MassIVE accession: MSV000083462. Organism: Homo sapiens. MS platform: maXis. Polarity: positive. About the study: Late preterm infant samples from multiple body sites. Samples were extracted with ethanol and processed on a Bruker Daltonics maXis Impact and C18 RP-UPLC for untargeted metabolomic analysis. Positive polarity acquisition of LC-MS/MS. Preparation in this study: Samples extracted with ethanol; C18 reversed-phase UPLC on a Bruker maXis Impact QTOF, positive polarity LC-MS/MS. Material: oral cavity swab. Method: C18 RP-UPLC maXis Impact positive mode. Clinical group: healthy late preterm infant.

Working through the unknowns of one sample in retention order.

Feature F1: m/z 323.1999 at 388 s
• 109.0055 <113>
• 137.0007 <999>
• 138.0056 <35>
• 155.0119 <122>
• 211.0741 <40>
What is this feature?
Likely butyl 3-dibutoxyphosphorylpropanoate, CCCCOC(=O)CCP(=O)(OCCCC)OCCCC (C15H31O5P, [M+H]+). Class: Organic phosphonic acids and derivatives.
Structure candidates for C15H31O5P [M+H]+, most likely first: butyl 3-dibutoxyphosphorylpropanoate, CCCCOC(=O)CCP(=O)(OCCCC)OCCCC (72%); something else (28%)
Assigned peaks: 109.0055 C2H6O3P+; 137.0007 C3H6O4P+ loss of C12H26O; 155.0119 C3H8O5P+ loss of C12H24

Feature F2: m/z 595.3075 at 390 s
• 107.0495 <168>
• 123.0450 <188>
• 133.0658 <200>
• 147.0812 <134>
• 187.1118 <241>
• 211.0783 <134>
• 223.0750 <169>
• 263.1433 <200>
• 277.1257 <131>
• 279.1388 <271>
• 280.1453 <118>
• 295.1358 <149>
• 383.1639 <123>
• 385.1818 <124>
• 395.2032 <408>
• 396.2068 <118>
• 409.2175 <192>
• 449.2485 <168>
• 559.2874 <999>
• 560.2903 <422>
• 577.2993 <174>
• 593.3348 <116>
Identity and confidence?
C38H43O6+; most likely C38H42O6 as [M+H]+. No structure assigned.
Assigned peaks: 107.0495 C7H7O+; 123.0450 C7H7O2+; 133.0658 C9H9O+; 147.0812 C10H11O+; 187.1118 C13H15O+; 223.0750 C15H11O2+; 263.1433 C19H19O+; 279.1388 C19H19O2+; 280.1453 C19H20O2+•; 295.1358 C19H19O3+; 383.1639 C26H23O3+; 385.1818 C26H25O3+; 395.2032 C28H27O2+; 409.2175 C29H29O2+ loss of C9H14O4; 449.2485 C32H33O2+ loss of C6H10O4; 559.2874 C38H39O4+ loss of 2 H2O; 577.2993 C38H41O5+ loss of H2O

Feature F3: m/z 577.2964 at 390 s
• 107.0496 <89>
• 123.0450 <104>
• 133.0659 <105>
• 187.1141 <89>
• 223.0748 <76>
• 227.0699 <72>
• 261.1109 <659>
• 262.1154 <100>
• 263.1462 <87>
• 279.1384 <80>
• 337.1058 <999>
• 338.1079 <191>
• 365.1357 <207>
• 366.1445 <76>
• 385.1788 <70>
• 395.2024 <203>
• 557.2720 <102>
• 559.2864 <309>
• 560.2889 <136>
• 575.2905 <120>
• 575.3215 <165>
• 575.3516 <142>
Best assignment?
Ion formula probably C38H41O5+. This ion alone may not settle the call.

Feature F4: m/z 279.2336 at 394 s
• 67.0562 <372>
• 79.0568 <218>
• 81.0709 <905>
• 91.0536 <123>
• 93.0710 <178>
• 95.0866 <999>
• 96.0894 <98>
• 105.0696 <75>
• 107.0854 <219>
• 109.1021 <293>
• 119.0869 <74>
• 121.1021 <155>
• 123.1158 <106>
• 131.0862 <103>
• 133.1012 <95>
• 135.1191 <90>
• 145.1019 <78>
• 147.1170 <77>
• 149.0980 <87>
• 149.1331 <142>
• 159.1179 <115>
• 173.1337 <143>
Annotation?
Probably FA 18:3, C18H30O2, as [M+H]+.
Assigned peaks: 81.0709 C6H9+ loss of C12H22O2; 91.0536 C7H7+ loss of C11H24O2; 93.0710 C7H9+ loss of C11H22O2; 95.0866 C7H11+ loss of C11H20O2; 105.0696 C8H9+ loss of C10H22O2; 107.0854 C8H11+ loss of C10H20O2; 109.1021 C8H13+ loss of C10H18O2; 119.0869 C9H11+ loss of C9H20O2; 121.1021 C9H13+ loss of C9H18O2; 131.0862 C10H11+ loss of C8H20O2; 133.1012 C10H13+ loss of C8H18O2; 145.1019 C11H13+ loss of C7H18O2; 147.1170 C11H15+ loss of C7H16O2; 149.1331 C11H17+ loss of C7H14O2

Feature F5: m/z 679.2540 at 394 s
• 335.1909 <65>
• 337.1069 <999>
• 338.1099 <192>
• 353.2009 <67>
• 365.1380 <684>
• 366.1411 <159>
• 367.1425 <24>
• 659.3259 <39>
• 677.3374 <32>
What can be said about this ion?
Ion formula probably C38H40NaO10+. This ion alone may not settle the call.

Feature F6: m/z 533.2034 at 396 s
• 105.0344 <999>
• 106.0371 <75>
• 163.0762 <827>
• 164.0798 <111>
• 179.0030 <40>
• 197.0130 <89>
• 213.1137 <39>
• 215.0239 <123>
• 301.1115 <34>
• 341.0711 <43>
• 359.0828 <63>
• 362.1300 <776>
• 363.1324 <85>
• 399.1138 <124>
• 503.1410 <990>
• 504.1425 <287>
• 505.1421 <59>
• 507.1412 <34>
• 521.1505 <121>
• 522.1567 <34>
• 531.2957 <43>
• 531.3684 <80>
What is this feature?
Ion formula probably C26H26FN8O4+. The call may need more than this one scan.
Structure candidates for C26H25FN8O4 [M+H]+, most likely first: C#CCN(Cc1cc2c(=O)[nH]c(C)nc2cc1C)c1ccc(C(=O)NC(CCc2nn[nH]n2)C(=O)O)c(F)c1 (50%); something else (50%)

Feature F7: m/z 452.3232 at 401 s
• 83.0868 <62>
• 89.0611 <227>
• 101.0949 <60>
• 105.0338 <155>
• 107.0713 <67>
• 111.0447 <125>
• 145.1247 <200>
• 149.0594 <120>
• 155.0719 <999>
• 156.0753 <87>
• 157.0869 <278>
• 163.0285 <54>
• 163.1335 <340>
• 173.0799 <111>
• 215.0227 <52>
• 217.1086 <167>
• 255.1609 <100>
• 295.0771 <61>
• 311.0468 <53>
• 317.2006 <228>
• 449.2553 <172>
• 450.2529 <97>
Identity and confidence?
[M+NH4]+ of C22H42O8; best candidate, uncertain: Bis[2-(2-butoxyethoxy)ethyl] hexandioate, CCCCOCCOCCOC(=O)CCCCC(=O)OCCOCCOCCCC.
Structure candidates for C22H42O8 [M+NH4]+, most likely first: Bis[2-(2-butoxyethoxy)ethyl] hexandioate, CCCCOCCOCCOC(=O)CCCCC(=O)OCCOCCOCCCC (66%); bis[2-[2-(2-methylpropoxy)ethoxy]ethyl] hexanedioate, CC(C)COCCOCCOC(=O)CCCCC(=O)OCCOCCOCC(C)C (5%); something else (29%)
Assigned peaks: 83.0868 C6H11+; 89.0611 C4H9O2+; 105.0338 C7H5O+; 107.0713 C4H11O3+; 111.0447 C6H7O2+; 149.0594 C9H9O2+; 155.0719 C8H11O3+; 157.0869 C8H13O3+; 163.1335 C8H19O3+; 217.1086 C10H17O5+

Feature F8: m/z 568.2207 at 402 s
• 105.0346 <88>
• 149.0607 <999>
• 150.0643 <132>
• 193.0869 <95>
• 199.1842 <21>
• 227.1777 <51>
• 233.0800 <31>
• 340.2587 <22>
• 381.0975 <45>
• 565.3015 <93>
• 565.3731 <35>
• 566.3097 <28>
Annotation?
C30H34NO10+; most likely C30H30O10 as [M+NH4]+. No structure assigned. A better scan would help confirm this.
Structure candidates for C30H30O10 [M+NH4]+, most likely first: O=C(OCCOCCOC(=O)c1ccccc1C(=O)OCCOCCOC(=O)c1ccccc1)c1ccccc1 (in silico) (17%); something else (83%)
Assigned peaks: 105.0346 C7H5O+; 149.0607 C9H9O2+; 193.0869 C11H13O3+; 381.0975 C21H17O7+ loss of C9H17NO3

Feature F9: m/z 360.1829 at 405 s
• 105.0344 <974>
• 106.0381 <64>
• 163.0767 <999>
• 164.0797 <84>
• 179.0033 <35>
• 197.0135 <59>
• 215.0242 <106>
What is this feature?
[M+NH4]+ of C20H22O5; best candidate, uncertain: Di(propylene glycol) dibenzoate, CC(COCC(C)OC(=O)c1ccccc1)OC(=O)c1ccccc1. Class: Benzene and substituted derivatives.
Structure candidates for C20H22O5 [M+NH4]+, most likely first: Di(propylene glycol) dibenzoate, CC(COCC(C)OC(=O)c1ccccc1)OC(=O)c1ccccc1 (62%); 2-(2-benzoyloxypropoxy)propyl benzoate, CC(COC(=O)c1ccccc1)OCC(C)OC(=O)c1ccccc1 (14%); 2-(1-benzoyloxypropan-2-yloxy)propyl benzoate, CC(COC(=O)c1ccccc1)OC(C)COC(=O)c1ccccc1 (6%); 3-(3-benzoyloxypropoxy)propyl benzoate, O=C(OCCCOCCCOC(=O)c1ccccc1)c1ccccc1 (4%); something else (14%)
Assigned peaks: 105.0344 C7H5O+; 163.0767 C10H11O2+ loss of C10H15NO3

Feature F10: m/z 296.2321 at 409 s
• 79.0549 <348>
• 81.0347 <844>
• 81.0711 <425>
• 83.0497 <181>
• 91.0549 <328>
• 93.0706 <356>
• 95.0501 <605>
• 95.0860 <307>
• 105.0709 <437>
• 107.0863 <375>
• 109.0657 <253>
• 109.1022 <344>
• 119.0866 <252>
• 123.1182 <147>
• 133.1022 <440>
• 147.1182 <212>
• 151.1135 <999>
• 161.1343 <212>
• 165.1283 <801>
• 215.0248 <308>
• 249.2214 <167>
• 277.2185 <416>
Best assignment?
A weak lead: FA 18:3;O, C18H30O3, [M+H]+. What was isolated is the M+1 isotope of that ion.

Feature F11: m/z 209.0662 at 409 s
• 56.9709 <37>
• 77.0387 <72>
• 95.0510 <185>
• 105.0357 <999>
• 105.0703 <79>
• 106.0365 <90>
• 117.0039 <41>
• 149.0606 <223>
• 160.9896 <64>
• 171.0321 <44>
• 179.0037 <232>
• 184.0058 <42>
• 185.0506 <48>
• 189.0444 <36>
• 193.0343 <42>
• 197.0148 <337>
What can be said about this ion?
The ion at 105.0357 would be the monomer if this is a proton-bound dimer.

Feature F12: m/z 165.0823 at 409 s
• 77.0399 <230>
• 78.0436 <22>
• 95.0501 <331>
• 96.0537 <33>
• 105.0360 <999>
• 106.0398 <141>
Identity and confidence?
Unknown.

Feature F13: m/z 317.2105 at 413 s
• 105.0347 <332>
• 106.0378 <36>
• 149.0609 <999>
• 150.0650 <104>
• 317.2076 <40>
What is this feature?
Ion formula probably C18H30NaO3+. This ion alone may not settle the call.
Assigned peaks: 105.0347 C7H5O+; 149.0609 C9H9O2+ loss of C9H21NaO; 317.2076 precursor

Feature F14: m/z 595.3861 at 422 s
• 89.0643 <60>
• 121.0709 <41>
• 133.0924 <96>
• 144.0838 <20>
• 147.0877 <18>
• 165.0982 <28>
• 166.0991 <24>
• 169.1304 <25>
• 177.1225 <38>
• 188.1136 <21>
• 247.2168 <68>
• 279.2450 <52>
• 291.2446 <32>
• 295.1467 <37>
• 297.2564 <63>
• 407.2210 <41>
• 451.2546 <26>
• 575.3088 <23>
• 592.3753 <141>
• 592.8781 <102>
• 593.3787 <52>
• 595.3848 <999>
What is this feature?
Ion formula probably C31H56NaO9+. A better scan would help confirm this.

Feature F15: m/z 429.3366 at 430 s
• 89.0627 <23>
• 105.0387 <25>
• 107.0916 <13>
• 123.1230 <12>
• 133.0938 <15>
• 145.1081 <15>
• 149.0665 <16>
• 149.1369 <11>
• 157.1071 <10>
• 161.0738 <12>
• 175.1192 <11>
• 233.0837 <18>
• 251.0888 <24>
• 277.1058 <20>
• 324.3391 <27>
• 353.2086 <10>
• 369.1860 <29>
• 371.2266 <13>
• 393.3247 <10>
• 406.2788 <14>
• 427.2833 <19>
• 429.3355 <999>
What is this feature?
Ion formula probably C28H45O3+.
